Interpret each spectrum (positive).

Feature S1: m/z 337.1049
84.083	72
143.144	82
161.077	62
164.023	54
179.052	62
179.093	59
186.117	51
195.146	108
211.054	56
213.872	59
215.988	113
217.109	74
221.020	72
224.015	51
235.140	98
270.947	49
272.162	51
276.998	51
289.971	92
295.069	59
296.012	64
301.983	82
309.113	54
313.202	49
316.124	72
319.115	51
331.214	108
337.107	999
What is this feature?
Tentative composition C18H18NaO5+. This ion alone may not settle the call. Elutes at 35 s.

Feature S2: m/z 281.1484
116.073	142
117.058	114
123.119	124
125.125	128
128.030	107
131.005	128
136.074	999	C8H10NO+
149.021	169	C8H5O3+
150.061	211
152.067	90
153.053	83	C8H9O3+
153.132	97
166.081	83
168.064	83	C8H10NO3+
171.933	80
182.084	97
190.124	107	C12H16NO+
191.029	152
204.895	100
217.147	97
218.928	83
235.109	111	C12H15N2O3+
238.857	93
240.919	118
258.016	152
272.188	159
274.887	93
281.148	297	C14H21N2O4+ (precursor)
What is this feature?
C14H21N2O4+; most likely C14H20N2O4 as [M+H]+. No structure assigned. This scan alone may not settle the call. Estimated probability 0.86. Elutes at 37 s.

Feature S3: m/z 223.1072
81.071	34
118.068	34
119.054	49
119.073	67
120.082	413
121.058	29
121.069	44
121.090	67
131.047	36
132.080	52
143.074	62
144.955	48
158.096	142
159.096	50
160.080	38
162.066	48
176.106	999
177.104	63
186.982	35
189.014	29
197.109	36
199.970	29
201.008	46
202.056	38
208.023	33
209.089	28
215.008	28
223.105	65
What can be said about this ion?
C11H15N2O3+; most likely C11H14N2O3 as [M+H]+. No structure assigned. Elutes at 39 s.

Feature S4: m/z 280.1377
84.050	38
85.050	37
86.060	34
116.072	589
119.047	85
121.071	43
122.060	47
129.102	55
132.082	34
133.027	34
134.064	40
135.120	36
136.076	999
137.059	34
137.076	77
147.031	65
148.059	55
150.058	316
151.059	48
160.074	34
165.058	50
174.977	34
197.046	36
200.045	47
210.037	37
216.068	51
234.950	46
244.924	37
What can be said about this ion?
By mass alone: 116.072 C5H10NO2+. Candidate ion formulas, none certain: C12H26NO2S2+ (score 0.10, explains 57%). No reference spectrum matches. Elutes at 41 s.

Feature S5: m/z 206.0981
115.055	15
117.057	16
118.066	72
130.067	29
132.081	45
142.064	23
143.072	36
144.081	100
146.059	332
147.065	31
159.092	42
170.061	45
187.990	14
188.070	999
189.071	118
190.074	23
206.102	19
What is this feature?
Tentative composition C15H12N+. May be an in-source fragment. Some main peaks are unassigned, so the spectrum may be mixed. Elutes at 58 s.

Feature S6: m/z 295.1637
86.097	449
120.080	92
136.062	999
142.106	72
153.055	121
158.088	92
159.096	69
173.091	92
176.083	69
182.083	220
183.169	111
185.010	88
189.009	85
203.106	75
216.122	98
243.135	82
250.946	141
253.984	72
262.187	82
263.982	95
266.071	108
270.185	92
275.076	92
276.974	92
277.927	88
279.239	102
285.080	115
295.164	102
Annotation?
By mass alone: 86.097 C5H12N+. Often a marker: 86.097 (leucine or isoleucine immonium); isomers are possible. Candidate ion formulas, none certain: C15H23N2O4+ (score 0.13, explains 45%). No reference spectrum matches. Elutes at 65 s.

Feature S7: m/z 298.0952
119.036	74
123.089	79
135.115	49
136.062	999	C5H6N5+
137.062	55
148.037	49
165.047	55	C8H9N2S+
178.010	49
179.108	63
180.031	57
183.078	63
190.913	49
204.019	46
204.126	104	C10H14N5+
211.049	85
222.947	57
223.048	87
232.929	93
233.056	60
244.173	74
251.035	68
253.154	71
259.120	79
261.004	68
267.965	57
293.892	74
296.215	106
Which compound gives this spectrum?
[M+H]+ of C11H15N5O3S; a weak lead is 5'-methylthioadenosine, CSCC1OC(n2cnc3c(N)ncnc32)C(O)C1O or something close to it. This scan alone may not settle the call. Estimated probability 0.52. Elutes at 68 s.
Ranked candidates for C11H15N5O3S [M+H]+: 5'-methylthioadenosine, CSCC1OC(n2cnc3c(N)ncnc32)C(O)C1O, p=0.24; CSC1C(O)C(CO)OC1n1cnc2c(N)ncnc21, p=0.08; 2-(6-aminopurin-9-yl)-5-(2-sulfanylethyl)oxolane-3,4-diol, Nc1ncnc2c1ncn2C1OC(CCS)C(O)C1O, p=0.03; something else, p=0.65

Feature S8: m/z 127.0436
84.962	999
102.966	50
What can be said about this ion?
Likely inorganic or metal-containing ion. This scan alone may not settle the call. Estimated probability 0.72. Elutes at 84 s.

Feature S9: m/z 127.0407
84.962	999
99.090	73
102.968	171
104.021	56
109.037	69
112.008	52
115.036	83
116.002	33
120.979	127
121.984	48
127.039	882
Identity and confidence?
Likely inorganic or metal-containing ion. Estimated probability 0.80. Elutes at 90 s.

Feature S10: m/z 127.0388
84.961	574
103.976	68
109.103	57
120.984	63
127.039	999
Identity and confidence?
Tentative composition C6H7O3+. This scan alone may not settle the call. Elutes at 92 s.

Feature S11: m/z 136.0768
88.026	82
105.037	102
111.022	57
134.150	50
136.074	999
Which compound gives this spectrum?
Ion formula C8H10NO+; adduct and structure open. This scan alone may not settle the call. Elutes at 104 s.

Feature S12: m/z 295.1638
79.059	60
91.057	117
120.083	66
129.101	54	C6H13N2O+
136.047	76
136.076	999	C8H10NO+
137.079	151
150.080	176
151.084	95
164.810	66
178.970	82
189.007	63
228.083	50
249.068	107
250.938	54
269.926	107
274.941	69
276.273	82
279.229	66
293.206	57
Identity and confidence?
[M+H]+ of C15H22N2O4; a weak lead is H-Tyr-Leu-OH, CC(C)CC(NC(=O)C(N)Cc1ccc(O)cc1)C(=O)O or something close to it. Likely class: Carboxylic acids and derivatives. Estimated probability 0.68. Elutes at 112 s.

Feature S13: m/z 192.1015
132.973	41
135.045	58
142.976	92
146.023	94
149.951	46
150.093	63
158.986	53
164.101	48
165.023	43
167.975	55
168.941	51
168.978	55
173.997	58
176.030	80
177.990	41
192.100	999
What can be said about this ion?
Ion formula C11H14NO2+; adduct and structure open. This scan alone may not settle the call. Elutes at 125 s.

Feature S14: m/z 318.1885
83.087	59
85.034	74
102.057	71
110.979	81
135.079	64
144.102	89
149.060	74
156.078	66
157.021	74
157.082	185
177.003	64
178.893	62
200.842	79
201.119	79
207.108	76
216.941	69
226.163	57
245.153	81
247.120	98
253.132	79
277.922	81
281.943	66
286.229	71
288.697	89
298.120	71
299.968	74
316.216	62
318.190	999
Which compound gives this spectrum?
Tentative composition C15H28NO6+. This scan alone may not settle the call. Elutes at 128 s.

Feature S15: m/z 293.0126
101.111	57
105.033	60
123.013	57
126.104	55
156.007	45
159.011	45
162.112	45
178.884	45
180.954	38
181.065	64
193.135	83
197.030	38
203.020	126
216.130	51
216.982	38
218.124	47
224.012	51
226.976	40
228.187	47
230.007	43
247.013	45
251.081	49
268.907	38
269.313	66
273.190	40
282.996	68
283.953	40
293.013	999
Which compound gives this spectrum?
Tentative composition C9H10N4NaO2S2+. This scan alone may not settle the call. Elutes at 133 s.

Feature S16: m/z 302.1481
113.062	190
116.071	79	C5H10NO2+
117.060	115
118.084	92	C5H12NO2+
129.105	92
132.073	108
138.909	98
142.121	141	C8H16NO+
142.139	111
144.076	121	C5H10N3O2+
159.092	999	C10H11N2+
170.038	79
170.063	131
171.077	92	C7H11N2O3+
172.084	79
186.124	98	C8H16N3O2+
220.863	95
221.018	82
223.028	157
237.968	88
255.155	88
269.032	98
278.921	95
285.122	763	C16H17N2O3+
286.118	95	C15H16N3O3+
287.955	92
294.988	111
302.150	354	C16H20N3O3+ (precursor)
Identity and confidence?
[M+H]+ of C16H19N3O3; a weak lead is trp-pro, NC(Cc1c[nH]c2ccccc12)C(=O)N1CCCC1C(=O)O or something close to it. Likely class: Carboxylic acids and derivatives. Estimated probability 0.67. Elutes at 140 s.
Ranked candidates for C16H19N3O3 [M+H]+: trp-pro, NC(Cc1c[nH]c2ccccc12)C(=O)N1CCCC1C(=O)O, p=0.67; NC(Cc1cc2ccccc2[nH]1)C(=O)N1CCCC1C(=O)O, p=0.04; something else, p=0.29

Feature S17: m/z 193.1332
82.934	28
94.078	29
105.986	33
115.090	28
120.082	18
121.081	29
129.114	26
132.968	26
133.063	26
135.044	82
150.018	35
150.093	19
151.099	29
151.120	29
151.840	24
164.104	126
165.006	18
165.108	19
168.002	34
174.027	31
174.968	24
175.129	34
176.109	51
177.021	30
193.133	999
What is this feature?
Tentative composition C11H17N2O+. The call may need more than this one scan. Elutes at 141 s.

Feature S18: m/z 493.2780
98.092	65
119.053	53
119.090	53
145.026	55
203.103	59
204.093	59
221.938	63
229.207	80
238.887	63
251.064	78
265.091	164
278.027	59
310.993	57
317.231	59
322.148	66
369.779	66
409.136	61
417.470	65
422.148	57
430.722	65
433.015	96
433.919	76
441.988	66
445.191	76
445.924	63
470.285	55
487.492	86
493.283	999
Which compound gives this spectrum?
Ion formula C28H37N4O4+; adduct and structure open. This scan alone may not settle the call. Elutes at 147 s.

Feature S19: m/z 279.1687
86.098	283
87.101	27
103.055	14
104.053	22
120.058	24
120.081	999	C8H10N+
121.084	104
129.100	25
132.099	32
140.099	18
147.115	18
149.021	16
162.055	24
166.050	22
166.090	42
169.011	21
180.132	16
199.996	17
207.011	17
210.996	14
231.934	16
233.163	26
254.992	15
256.939	16
260.022	14
263.094	28
272.913	19
279.168	290	C15H23N2O3+ (precursor)
Which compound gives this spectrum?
[M+H]+ of C15H22N2O3; a weak lead is H-Phe-Leu-OH, CC(C)CC(NC(=O)C(N)Cc1ccccc1)C(=O)O or something close to it. Likely class: Carboxylic acids and derivatives. Estimated probability 0.53. Elutes at 151 s.

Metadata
Organism or sample type: Homo sapiens
MS platform: impact
Preparation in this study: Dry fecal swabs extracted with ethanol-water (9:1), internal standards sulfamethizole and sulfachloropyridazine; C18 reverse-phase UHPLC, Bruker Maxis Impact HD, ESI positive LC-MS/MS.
This injection: material: feces; method: C18 reverse phase, ESI positive, Maxis Impact HD; time: day 6; extract: ethanol-water (9:1); clinical group: healthy
Title: Malawi Legume Study
MassIVE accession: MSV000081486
